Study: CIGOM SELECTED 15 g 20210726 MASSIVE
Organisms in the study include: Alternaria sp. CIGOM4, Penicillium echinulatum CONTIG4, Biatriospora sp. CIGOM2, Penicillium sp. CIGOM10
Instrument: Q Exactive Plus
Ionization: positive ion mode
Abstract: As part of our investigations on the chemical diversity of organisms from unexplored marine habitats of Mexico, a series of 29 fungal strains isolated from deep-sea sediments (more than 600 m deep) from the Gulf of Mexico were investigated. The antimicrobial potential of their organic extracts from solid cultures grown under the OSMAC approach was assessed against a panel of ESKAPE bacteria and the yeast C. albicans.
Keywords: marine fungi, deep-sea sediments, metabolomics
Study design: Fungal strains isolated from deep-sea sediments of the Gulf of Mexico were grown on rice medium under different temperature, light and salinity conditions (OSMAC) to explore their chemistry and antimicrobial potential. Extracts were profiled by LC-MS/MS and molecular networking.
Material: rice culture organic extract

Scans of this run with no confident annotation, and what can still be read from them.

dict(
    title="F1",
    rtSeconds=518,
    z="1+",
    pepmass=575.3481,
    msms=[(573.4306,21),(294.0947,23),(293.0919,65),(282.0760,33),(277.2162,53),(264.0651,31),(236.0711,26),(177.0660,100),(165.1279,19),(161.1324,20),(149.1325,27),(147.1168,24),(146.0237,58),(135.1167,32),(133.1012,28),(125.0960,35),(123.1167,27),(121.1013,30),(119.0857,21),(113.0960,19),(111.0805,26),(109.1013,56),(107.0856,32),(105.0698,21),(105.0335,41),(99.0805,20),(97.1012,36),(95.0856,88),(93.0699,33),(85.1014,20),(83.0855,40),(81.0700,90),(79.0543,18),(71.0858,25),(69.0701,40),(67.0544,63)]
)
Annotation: Fragments with one fitting formula: 125.0960 C8H13O+, 109.1013 C8H13+, 97.1012 C7H13+, 95.0856 C7H11+, 83.0855 C6H11+, 81.0700 C6H9+, 69.0701 C5H9+, 67.0544 C5H7+. Candidate ion formulas, none certain: C35H47N2O5+ (100% of fragment height). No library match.

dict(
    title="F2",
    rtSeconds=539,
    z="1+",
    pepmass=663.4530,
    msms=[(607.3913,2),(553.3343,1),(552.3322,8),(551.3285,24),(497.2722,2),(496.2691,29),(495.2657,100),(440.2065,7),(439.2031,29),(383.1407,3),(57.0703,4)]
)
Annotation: [M+H]+ of C42H63O4P, probably Tris(2,4-di-tert-butylphenyl)phosphate, CC(C)(C)c1ccc(OP(=O)(Oc2ccc(C(C)(C)C)cc2C(C)(C)C)Oc2ccc(C(C)(C)C)cc2C(C)(C)C)c(C(C)(C)C)c1. Class: Organic phosphoric acids and derivatives. Confidence 0.83.
Candidates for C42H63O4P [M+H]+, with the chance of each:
- 0.83 Tris(2,4-di-tert-butylphenyl)phosphate, CC(C)(C)c1ccc(OP(=O)(Oc2ccc(C(C)(C)C)cc2C(C)(C)C)Oc2ccc(C(C)(C)C)cc2C(C)(C)C)c(C(C)(C)C)c1
- 0.17 other

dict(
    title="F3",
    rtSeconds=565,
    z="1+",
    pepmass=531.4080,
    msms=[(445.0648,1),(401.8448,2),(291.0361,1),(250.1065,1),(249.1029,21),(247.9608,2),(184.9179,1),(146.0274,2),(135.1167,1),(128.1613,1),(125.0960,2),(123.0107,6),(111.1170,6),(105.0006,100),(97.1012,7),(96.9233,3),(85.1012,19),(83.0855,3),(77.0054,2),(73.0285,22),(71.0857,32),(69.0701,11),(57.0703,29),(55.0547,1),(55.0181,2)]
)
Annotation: Peaks explained: 105.0006 C3H5O2S+, 73.0285 C3H5O2+, 71.0857 C5H11+, 57.0703 C4H9+. [M+H]+ of C30H58O5S; probably CCCCCCCCCCCCOC(=O)CCSCCC(=O)OCCCCCCC(O)CCCCC or a near isomer. Class: Carboxylic acids and derivatives. Confidence 0.85.
Candidates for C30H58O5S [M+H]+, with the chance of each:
- 0.30 Didodecyl 3,3'-sulphinylbispropionate, CCCCCCCCCCCCOC(=O)CC[S+]([O-])CCC(=O)OCCCCCCCCCCCC
- 0.05 CCCCCCCCCCCCOC(=O)CCSCCC(=O)OCCCCCCC(O)CCCCC
- 0.04 CCCCCCCCCCCCOC(=O)CCSCC(O)C(=O)OCCCCCCCCCCCC
- 0.03 CC(C)CCCCCCCCCOC(=O)CC[S+]([O-])CCC(=O)OCCCCCCCCCC(C)C (in silico)
- 0.03 CCCCCCCCCCCCOC(=O)CCSCCC(=O)OCCCCCCCCCCCCO (in silico)
- 0.55 other

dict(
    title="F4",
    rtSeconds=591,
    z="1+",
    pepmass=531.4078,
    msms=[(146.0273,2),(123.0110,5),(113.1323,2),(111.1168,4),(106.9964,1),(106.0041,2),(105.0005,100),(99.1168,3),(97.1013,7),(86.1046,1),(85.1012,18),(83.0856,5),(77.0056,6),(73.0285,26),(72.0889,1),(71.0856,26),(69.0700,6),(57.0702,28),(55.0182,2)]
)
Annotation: [M+H]+ of C30H58O5S; probably CCCCCCCCCCCCOC(=O)CCSCCC(=O)OCCCCCCC(O)CCCCC or a near isomer. Class: Carboxylic acids and derivatives. Confidence 0.87.
Candidates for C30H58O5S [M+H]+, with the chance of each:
- 0.30 Didodecyl 3,3'-sulphinylbispropionate, CCCCCCCCCCCCOC(=O)CC[S+]([O-])CCC(=O)OCCCCCCCCCCCC
- 0.05 CCCCCCCCCCCCOC(=O)CCSCCC(=O)OCCCCCCC(O)CCCCC
- 0.04 CCCCCCCCCCCCOC(=O)CCSCC(O)C(=O)OCCCCCCCCCCCC
- 0.03 CC(C)CCCCCCCCCOC(=O)CC[S+]([O-])CCC(=O)OCCCCCCCCCC(C)C (in silico)
- 0.03 CCCCCCCCCCCCOC(=O)CCSCCC(=O)OCCCCCCCCCCCCO (in silico)
- 0.55 other

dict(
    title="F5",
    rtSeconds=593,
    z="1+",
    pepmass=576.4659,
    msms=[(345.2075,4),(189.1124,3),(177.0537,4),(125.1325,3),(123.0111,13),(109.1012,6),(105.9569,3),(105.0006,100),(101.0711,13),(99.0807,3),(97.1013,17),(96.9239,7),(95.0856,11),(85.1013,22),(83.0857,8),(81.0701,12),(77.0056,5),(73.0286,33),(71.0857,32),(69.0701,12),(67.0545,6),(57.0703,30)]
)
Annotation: Fragments: 105.0006 C3H5O2S+, 73.0286 C3H5O2+. Likely formula C32H62O5S ([M+NH4]+, ion C32H66NO5S+). Class: Carboxylic acids and derivatives. Confidence 0.88.
Candidates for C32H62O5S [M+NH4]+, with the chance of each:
- 0.20 CCCCCCCCCCCCCCOC(=O)CCS(=O)CCC(=O)OCCCCCCCCCCCC (in silico)
- 0.80 other

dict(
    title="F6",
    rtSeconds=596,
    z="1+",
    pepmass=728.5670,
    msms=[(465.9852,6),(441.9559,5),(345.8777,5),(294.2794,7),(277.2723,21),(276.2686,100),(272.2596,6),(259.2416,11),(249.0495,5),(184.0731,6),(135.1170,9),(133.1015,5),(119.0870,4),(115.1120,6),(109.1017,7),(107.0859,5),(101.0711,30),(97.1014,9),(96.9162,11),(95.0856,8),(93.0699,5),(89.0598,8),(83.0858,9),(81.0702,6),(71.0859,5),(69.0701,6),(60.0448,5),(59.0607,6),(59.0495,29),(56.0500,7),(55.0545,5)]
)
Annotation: Likely formula C41H77NO9 ([M+H]+, ion C41H78NO9+). Class: Sphingolipids. Confidence 0.72.
